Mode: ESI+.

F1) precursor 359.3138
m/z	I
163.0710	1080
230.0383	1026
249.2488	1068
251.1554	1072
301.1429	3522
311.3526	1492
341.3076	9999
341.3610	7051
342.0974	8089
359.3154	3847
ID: Best ion formula, uncertain: C21H43O4+. Retention 3.7 min.

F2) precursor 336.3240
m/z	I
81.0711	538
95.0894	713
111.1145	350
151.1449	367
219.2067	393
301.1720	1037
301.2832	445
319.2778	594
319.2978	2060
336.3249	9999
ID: Best ion formula, uncertain: C22H42NO+. A better scan would help confirm this. Retention 3.9 min.

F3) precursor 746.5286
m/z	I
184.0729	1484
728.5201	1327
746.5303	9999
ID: A weak lead: PC 32:2;O, C40H76NO9P, [M+H]+. Retention 3.9 min.
Peak formulas, by exact mass: 746.5303 = C40H77NO9P+ precursor | 728.5201 = C40H75NO8P+ (loss of H2O) | 184.0729 = C5H15NO4P+

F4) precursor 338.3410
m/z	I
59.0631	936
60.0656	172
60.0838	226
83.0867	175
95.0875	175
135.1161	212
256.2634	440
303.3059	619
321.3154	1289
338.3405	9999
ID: A weak lead: FA 22:1 amide, C22H43NO, [M+H]+. Retention 4.4 min.
Peak formulas, by exact mass: 338.3405 = C22H44NO+ precursor | 321.3154 = C22H41O+ (loss of NH3) | 303.3059 = C22H39+ (loss of H2O + NH3) | 256.2634 = C16H34NO+ (loss of C6H10) | 135.1161 = C10H15+

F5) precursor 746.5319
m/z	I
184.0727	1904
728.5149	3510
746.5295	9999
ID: Best ion formula, uncertain: C40H77NO9P+. A better scan would help confirm this. Retention 4.4 min.

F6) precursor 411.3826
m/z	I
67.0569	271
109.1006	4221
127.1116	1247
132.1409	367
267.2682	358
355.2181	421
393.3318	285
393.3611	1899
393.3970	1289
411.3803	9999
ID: Best ion formula, uncertain: C26H51O3+. A better scan would help confirm this. Retention 4.6 min.
Peak formulas, by exact mass: 411.3803 = C26H51O3+ precursor | 267.2682 = C18H35O+ (loss of C8H16O2) | 127.1116 = C8H15O+ | 109.1006 = C8H13+

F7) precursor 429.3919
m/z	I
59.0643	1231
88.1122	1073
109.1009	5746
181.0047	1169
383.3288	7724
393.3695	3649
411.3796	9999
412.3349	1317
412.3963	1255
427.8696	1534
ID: Best ion formula, uncertain: C26H53O4+. Another ion of the same compound would help confirm this. Retention 4.6 min.

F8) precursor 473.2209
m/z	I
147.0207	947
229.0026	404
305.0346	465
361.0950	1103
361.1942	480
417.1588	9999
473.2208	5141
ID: Neutral losses: C4H8 to 417.1588. Tentative formulas, best first: C23H39O6P2+ (96% of fragment height). Retention 4.6 min.

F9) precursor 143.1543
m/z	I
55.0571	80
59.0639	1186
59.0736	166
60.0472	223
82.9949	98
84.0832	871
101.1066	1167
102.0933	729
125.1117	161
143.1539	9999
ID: Likely formula C8H18N2 ([M+H]+, ion C8H19N2+). Retention 4.6 min.

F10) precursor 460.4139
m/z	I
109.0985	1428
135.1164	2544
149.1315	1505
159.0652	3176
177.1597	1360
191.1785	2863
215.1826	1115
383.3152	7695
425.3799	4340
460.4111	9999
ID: The ion is C30H54NO2+. A better scan would help confirm this. Retention 4.7 min.

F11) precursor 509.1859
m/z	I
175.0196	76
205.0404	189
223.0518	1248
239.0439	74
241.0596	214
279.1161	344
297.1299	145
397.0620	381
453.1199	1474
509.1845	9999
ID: Likely metal adduct ion. Retention 4.7 min.

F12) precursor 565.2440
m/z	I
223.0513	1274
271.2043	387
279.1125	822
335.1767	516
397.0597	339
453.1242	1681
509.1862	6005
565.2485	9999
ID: Best ion formula, uncertain: C29H43O7P2+. Retention 4.7 min.
Peak formulas, by exact mass: 565.2485 = C29H43O7P2+ precursor | 509.1862 = C25H35O7P2+ (loss of C4H8) | 453.1242 = C21H27O7P2+ (loss of C8H16) | 397.0597 = C17H19O7P2+ (loss of C12H24) | 335.1767 = C19H28O3P+ | 271.2043 = C19H27O+ | 223.0513 = C11H12O3P+

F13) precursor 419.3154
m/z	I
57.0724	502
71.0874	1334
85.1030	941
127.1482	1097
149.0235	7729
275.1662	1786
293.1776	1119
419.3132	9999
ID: Best ion formula, uncertain: C26H43O4+. Another ion of the same compound would help confirm this. Retention 4.9 min.
Peak formulas, by exact mass: 419.3132 = C26H43O4+ precursor | 149.0235 = C8H5O3+ | 127.1482 = C9H19+

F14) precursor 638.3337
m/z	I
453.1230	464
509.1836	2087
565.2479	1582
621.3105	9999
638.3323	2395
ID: Best ion formula, uncertain: C33H54NO7P2+. Retention 5.0 min.
Peak formulas, by exact mass: 638.3323 = C33H54NO7P2+ precursor | 621.3105 = C33H51O7P2+ (loss of NH3) | 565.2479 = C29H43O7P2+ (loss of C4H11N) | 509.1836 = C25H35O7P2+ (loss of C8H19N) | 453.1230 = C21H27O7P2+ (loss of C12H27N)
Ranked candidates for C33H50O7P2 [M+NH4]+: 39% CC(C)(C)c1ccc(OP2OCC3(CO2)COP(=O)(Oc2ccc(C(C)(C)C)cc2C(C)(C)C)OC3)c(C(C)(C)C)c1 | 61% none of these

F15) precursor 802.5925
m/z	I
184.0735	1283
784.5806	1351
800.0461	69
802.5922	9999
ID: Likely formula C44H84NO9P ([M+H]+, ion C44H85NO9P+). Class: Glycerophospholipids. Retention 5.0 min.
Peak formulas, by exact mass: 802.5922 = C44H85NO9P+ precursor | 784.5806 = C44H83NO8P+ (loss of H2O) | 184.0735 = C5H15NO4P+

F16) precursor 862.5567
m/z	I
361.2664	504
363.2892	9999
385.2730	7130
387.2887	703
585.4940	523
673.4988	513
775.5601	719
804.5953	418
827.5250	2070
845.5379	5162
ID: Best ion formula, uncertain: C48H81NO10P+. Retention 5.0 min.
Peak formulas, by exact mass: 827.5250 = C48H76O9P+ (loss of H2O + NH3) | 775.5601 = C46H80O7P+ (loss of C2HNO3) | 387.2887 = C25H39O3+ | 363.2892 = C23H39O3+

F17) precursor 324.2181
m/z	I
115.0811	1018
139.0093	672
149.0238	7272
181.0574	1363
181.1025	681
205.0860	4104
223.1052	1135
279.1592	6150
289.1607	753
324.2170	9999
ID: Tentative formulas, best first: C18H30NO4+ (34% of fragment height). Retention 5.0 min.

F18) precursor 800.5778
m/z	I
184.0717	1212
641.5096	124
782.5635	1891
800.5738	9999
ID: Best ion formula, uncertain: C44H83NO9P+. A better scan would help confirm this. Retention 5.0 min.

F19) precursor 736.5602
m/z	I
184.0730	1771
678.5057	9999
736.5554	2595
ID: Best ion formula, uncertain: C44H71N7NaO+. A better scan would help confirm this. Retention 5.2 min.
Peak formulas, by exact mass: 736.5554 = C44H71N7NaO+ precursor | 678.5057 = C42H65N5NaO+ (loss of C2H6N2) | 184.0730 = C10H11NNaO+

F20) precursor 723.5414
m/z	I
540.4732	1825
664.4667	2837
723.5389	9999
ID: A weak lead: SM 34:2;O2, C39H77N2O6P, [M+Na]+. Retention 5.3 min.
Peak formulas, by exact mass: 723.5389 = C39H77N2NaO6P+ precursor | 664.4667 = C36H68NNaO6P+ (loss of C3H9N) | 540.4732 = C34H63NNaO2+ (loss of C5H14NO4P)

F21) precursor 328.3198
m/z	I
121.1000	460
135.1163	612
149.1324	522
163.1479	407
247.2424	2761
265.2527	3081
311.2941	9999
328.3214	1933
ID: Probably FA 18:1 ethyl ester, C20H38O2, as [M+NH4]+. Retention 5.3 min.
Peak formulas, by exact mass: 328.3214 = C20H42NO2+ precursor | 311.2941 = C20H39O2+ (loss of NH3) | 265.2527 = C18H33O+ (loss of C2H9NO) | 247.2424 = C18H31+ (loss of C2H11NO2) | 163.1479 = C12H19+ (loss of C8H23NO2) | 149.1324 = C11H17+ (loss of C9H25NO2) | 135.1163 = C10H15+ (loss of C10H27NO2)

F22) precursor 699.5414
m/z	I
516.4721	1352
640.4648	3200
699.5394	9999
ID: Likely formula C37H77N2O6P ([M+Na]+, ion C37H77N2NaO6P+). Retention 5.4 min.
Peak formulas, by exact mass: 699.5394 = C37H77N2NaO6P+ precursor | 640.4648 = C34H68NNaO6P+ (loss of C3H9N)

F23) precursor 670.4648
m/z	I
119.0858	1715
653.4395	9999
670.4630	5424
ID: Likely formula C40H60O7 ([M+NH4]+, ion C40H64NO7+). Retention 5.4 min.
Peak formulas, by exact mass: 670.4630 = C40H64NO7+ precursor | 653.4395 = C40H61O7+ (loss of NH3) | 119.0858 = C9H11+
Ranked candidates for C40H60O7 [M+NH4]+: 30% CCCCCCCCCCCCCCCCCC(=O)OCC(O)C1OC(c2ccc(C)cc2)OC2COC(c3ccc(C)cc3)OC21 | 3% CCCCCCCCCCCCCCCCCC(=O)OCC(O)C1OC(c2ccc(C)c(C)c2)OC2COC(c3ccccc3)OC21 (in silico) | 3% CCCCCCCCCCCCCCCC(=O)OCC(O)C1OC(c2ccc(CC)cc2)OC2COC(c3ccc(CC)cc3)OC21 (in silico) | 64% none of these

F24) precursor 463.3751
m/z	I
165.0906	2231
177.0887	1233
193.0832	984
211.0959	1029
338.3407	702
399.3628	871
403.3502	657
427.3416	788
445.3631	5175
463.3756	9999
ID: The ion is C29H51O4+. A better scan would help confirm this. Retention 5.5 min.

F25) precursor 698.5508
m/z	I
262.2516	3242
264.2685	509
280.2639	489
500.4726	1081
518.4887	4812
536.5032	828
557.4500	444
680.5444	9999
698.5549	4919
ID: A weak lead: HexCer 34:2;O2, C40H75NO8, [M+H]+. Retention 5.7 min.
Peak formulas, by exact mass: 698.5549 = C40H76NO8+ precursor | 680.5444 = C40H74NO7+ (loss of H2O) | 536.5032 = C34H66NO3+ (loss of C6H10O5) | 280.2639 = C18H34NO+ | 264.2685 = C18H34N+ | 262.2516 = C18H32N+

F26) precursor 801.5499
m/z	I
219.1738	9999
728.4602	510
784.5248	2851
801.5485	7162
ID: [M+NH4]+ of C48H69N3O6; best candidate, uncertain: Irganox 3114, CC(C)(C)c1cc(Cn2c(=O)n(Cc3cc(C(C)(C)C)c(O)c(C(C)(C)C)c3)c(=O)n(Cc3cc(C(C)(C)C)c(O)c(C(C)(C)C)c3)c2=O)cc(C(C)(C)C)c1O. Class: Benzene and substituted derivatives. Retention 5.7 min.
Peak formulas, by exact mass: 801.5485 = C48H73N4O6+ precursor | 784.5248 = C48H70N3O6+ (loss of NH3) | 728.4602 = C44H62N3O6+ (loss of C4H11N) | 219.1738 = C15H23O+
Ranked candidates for C48H69N3O6 [M+NH4]+: 66% Irganox 3114, CC(C)(C)c1cc(Cn2c(=O)n(Cc3cc(C(C)(C)C)c(O)c(C(C)(C)C)c3)c(=O)n(Cc3cc(C(C)(C)C)c(O)c(C(C)(C)C)c3)c2=O)cc(C(C)(C)C)c1O | 34% none of these

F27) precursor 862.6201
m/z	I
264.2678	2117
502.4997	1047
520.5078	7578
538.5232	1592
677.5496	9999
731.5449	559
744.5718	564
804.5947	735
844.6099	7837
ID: The ion is C46H88NO13+. Retention 5.9 min.
Peak formulas, by exact mass: 844.6099 = C46H86NO12+ (loss of H2O) | 731.5449 = C44H75O8+ (loss of C2H13NO5) | 520.5078 = C34H66NO2+ | 502.4997 = C34H64NO+ | 264.2678 = C18H34N+

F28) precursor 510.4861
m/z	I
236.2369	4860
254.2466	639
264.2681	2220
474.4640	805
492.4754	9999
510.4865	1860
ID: A weak lead: Cer 32:1;O2, C32H63NO3, [M+H]+. Retention 6.2 min.
Peak formulas, by exact mass: 510.4865 = C32H64NO3+ precursor | 492.4754 = C32H62NO2+ (loss of H2O) | 474.4640 = C32H60NO+ (loss of 2 H2O) | 264.2681 = C18H34N+ | 254.2466 = C16H32NO+ | 236.2369 = C16H30N+

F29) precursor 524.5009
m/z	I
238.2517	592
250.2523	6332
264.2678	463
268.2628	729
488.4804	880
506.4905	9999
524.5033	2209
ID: A weak lead: Cer 33:1;O2, C33H65NO3, [M+H]+. Retention 6.5 min.
Peak formulas, by exact mass: 524.5033 = C33H66NO3+ precursor | 506.4905 = C33H64NO2+ (loss of H2O) | 488.4804 = C33H62NO+ (loss of 2 H2O) | 268.2628 = C17H34NO+ | 264.2678 = C18H34N+ | 250.2523 = C17H32N+ | 238.2517 = C16H32N+

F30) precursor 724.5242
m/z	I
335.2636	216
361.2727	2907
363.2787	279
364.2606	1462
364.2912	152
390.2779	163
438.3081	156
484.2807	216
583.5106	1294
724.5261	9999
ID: A weak lead: PE O-36:5, C41H74NO7P, [M+H]+. Retention 6.6 min.
Peak formulas, by exact mass: 724.5261 = C41H75NO7P+ precursor | 583.5106 = C39H67O3+ (loss of C2H8NO4P) | 484.2807 = C25H43NO6P+ | 364.2606 = C18H39NO4P+ | 361.2727 = C23H37O3+

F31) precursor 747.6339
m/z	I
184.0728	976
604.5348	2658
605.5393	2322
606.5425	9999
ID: Tentative formulas, best first: C42H88N2O6P+ (100% of fragment height). Retention 6.9 min.

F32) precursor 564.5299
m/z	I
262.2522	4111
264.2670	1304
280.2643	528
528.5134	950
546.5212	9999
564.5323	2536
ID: A weak lead: Cer 36:2;O2, C36H69NO3, [M+H]+. Retention 7.0 min.
Peak formulas, by exact mass: 564.5323 = C36H70NO3+ precursor | 546.5212 = C36H68NO2+ (loss of H2O) | 528.5134 = C36H66NO+ (loss of 2 H2O) | 280.2643 = C18H34NO+ | 264.2670 = C18H34N+ | 262.2522 = C18H32N+

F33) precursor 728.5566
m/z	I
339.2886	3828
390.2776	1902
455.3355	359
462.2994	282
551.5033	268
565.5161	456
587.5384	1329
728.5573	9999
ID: A weak lead: PE O-36:3, C41H78NO7P, [M+H]+. Retention 7.2 min.
Peak formulas, by exact mass: 728.5573 = C41H79NO7P+ precursor | 587.5384 = C39H71O3+ (loss of C2H8NO4P) | 565.5161 = C36H69O4+ (loss of C5H10NO3P) | 551.5033 = C35H67O4+ (loss of C6H12NO3P) | 462.2994 = C23H45NO6P+ | 339.2886 = C21H39O3+

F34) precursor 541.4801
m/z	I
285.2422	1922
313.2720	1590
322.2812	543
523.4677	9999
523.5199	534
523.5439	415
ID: Best ion formula, uncertain: C33H65O5+. Another ion of the same compound would help confirm this. Retention 7.4 min.

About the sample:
Organism: Homo sapiens
Sample: treatment: BSA-oleic acid; genotype: empty vector; time: 24 hours; material: cells; dose: 200 uM; medium: delipidated serum DMEM; method: positive mode QTOF; strain: HuH-7_Lok
Title: Metabolomics Workbench ST000680 - GNPS - Functional genomics study on Non Alcoholic fatty liver disease (NAFLD) - part III
